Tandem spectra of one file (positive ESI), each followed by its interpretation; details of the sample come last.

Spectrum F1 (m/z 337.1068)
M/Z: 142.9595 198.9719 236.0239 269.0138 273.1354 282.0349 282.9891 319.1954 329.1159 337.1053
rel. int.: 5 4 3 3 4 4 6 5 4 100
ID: Best ion formula, uncertain: C18H18NaO5+. This ion alone may not settle the call. Observed at 95 s.

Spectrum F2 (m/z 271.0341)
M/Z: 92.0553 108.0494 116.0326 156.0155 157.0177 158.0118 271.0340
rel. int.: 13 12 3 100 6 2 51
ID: sulfamethizole, Cc1nnc(NS(=O)(=O)c2ccc(N)cc2)s1; C9H10N4O2S2, [M+H]+. No standard was run. Observed at 134 s.

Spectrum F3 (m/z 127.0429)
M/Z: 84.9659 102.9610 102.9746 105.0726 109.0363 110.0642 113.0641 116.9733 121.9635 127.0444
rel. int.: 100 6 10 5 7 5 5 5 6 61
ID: Reads as inorganic or metal-containing ion. Observed at 49 s.

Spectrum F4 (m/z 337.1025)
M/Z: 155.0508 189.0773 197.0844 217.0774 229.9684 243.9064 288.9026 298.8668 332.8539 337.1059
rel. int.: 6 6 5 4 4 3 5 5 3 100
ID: Best ion formula, uncertain: C18H18NaO5+. This ion alone may not settle the call. Observed at 76 s.

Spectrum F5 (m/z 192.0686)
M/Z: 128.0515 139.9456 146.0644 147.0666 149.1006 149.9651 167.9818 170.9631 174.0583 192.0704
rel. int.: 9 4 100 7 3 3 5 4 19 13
annotation: - - [C6H12NOS+ loss of CH2O2] - - - - - [C7H12NO2S+ loss of H2O] [precursor]
ID: Ion C7H14NO3S+, likely [M+H]+ of C7H13NO3S; structure open. This scan alone may not settle the call. Observed at 130 s.

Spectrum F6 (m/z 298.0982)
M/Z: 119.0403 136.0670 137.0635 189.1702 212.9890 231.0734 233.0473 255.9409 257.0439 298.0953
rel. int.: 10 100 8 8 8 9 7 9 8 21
annotation: - - [C5H13O2S+] - - - - - - [precursor]
ID: Ion C11H16N5O3S+, likely [M+H]+ of C11H15N5O3S; structure open. Observed at 62 s.
Chance of each structure for C11H15N5O3S [M+H]+: 5'-methylthioadenosine, CSCC1OC(n2cnc3c(N)ncnc32)C(O)C1O: 0.10; CSC1C(O)C(CO)OC1n1cnc2c(N)ncnc21: 0.04; none of these: 0.86

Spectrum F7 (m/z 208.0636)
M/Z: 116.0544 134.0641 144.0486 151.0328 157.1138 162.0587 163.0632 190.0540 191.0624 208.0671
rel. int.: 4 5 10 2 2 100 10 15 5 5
annotation: - [C5H12NOS+ loss of C2H2O3] [C6H10NOS+ loss of CH2O2 + H2O] - - [C6H12NO2S+ loss of CH2O2] - [C7H12NO3S+ loss of H2O] - -
ID: Ion C7H14NO4S+, likely [M+H]+ of C7H13NO4S; structure open. Likely class: Carboxylic acids and derivatives. Observed at 96 s.

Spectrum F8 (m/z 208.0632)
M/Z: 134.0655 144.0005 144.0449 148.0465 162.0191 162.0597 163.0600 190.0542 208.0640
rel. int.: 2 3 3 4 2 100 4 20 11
annotation: - - - - - [C6H12NO2S+ loss of CH2O2] - [C7H12NO3S+ loss of H2O] [precursor]
ID: Best ion formula, uncertain: C7H14NO4S+. This scan alone may not settle the call. Observed at 96 s.

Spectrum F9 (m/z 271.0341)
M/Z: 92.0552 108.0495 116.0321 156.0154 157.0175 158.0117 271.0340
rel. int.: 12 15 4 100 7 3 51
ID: sulfamethizole, Cc1nnc(NS(=O)(=O)c2ccc(N)cc2)s1; C9H10N4O2S2, [M+H]+. No standard was run. Observed at 133 s.

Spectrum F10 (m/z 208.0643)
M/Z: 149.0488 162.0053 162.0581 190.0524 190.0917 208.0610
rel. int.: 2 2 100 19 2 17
annotation: - - [C6H12NO2S+ loss of CH2O2] [C7H12NO3S+ loss of H2O] - -
ID: Ion C7H14NO4S+, likely [M+H]+ of C7H13NO4S; structure open. Likely class: Carboxylic acids and derivatives. This scan alone may not settle the call. Observed at 92 s.

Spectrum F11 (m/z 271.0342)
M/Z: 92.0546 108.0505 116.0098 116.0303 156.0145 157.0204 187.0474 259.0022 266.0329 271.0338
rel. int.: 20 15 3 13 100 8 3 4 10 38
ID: Composition C9H11N4O2S2+; not identified further. This scan alone may not settle the call. Observed at 130 s.

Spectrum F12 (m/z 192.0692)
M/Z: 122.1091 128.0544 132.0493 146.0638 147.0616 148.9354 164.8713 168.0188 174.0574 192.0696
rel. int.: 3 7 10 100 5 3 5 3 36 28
annotation: - - - [C6H12NOS+ loss of CH2O2] - - - - [C7H12NO2S+ loss of H2O] [precursor]
ID: Ion C7H14NO3S+, likely [M+H]+ of C7H13NO3S; structure open. This scan alone may not settle the call. Observed at 128 s.
Chance of each structure for C7H13NO3S [M+H]+: N-acetyl-dl-methionine, CSCCC(NC(C)=O)C(=O)O: 0.13; 5-ethyl-1-oxo-1,4-thiazinane-3-carboxylic acid, CCC1C[S+]([O-])CC(C(=O)O)N1: 0.03; none of these: 0.84

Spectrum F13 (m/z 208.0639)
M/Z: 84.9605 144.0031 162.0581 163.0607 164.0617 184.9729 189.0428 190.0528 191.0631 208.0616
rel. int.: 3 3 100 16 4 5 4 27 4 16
annotation: - - [C6H12NO2S+ loss of CH2O2] - - - - [C7H12NO3S+ loss of H2O] - [precursor]
ID: Ion C7H14NO4S+, likely [M+H]+ of C7H13NO4S; structure open. This scan alone may not settle the call. Observed at 91 s.

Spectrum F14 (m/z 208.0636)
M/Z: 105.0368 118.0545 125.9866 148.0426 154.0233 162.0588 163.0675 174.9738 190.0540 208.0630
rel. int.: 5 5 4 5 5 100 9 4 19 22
annotation: [C4H9OS+] - [CH4NO4S+ loss of C6H10] [C5H10NO2S+ loss of C2H4O2] - [C6H12NO2S+ loss of CH2O2] - - [C7H12NO3S+ loss of H2O] [precursor]
ID: Best ion formula, uncertain: C7H14NO4S+. Observed at 90 s.

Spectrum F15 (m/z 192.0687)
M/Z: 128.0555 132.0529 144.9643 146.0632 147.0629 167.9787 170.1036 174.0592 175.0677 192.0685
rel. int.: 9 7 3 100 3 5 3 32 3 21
annotation: - - - [C6H12NOS+ loss of CH2O2] - - - [C7H12NO2S+ loss of H2O] - [precursor]
ID: Ion C7H14NO3S+, likely [M+H]+ of C7H13NO3S; structure open. Likely class: Carboxylic acids and derivatives. This scan alone may not settle the call. Observed at 129 s.

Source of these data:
Sample origin: Homo sapiens
Mass spectrometer: impact
Material: feces
Clinical group: healthy
Method: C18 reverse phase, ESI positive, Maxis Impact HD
Time: day 12
Extract: ethanol-water (9:1)
Data set: Malawi Legume Study
Tags: Stool, metabolomics
MassIVE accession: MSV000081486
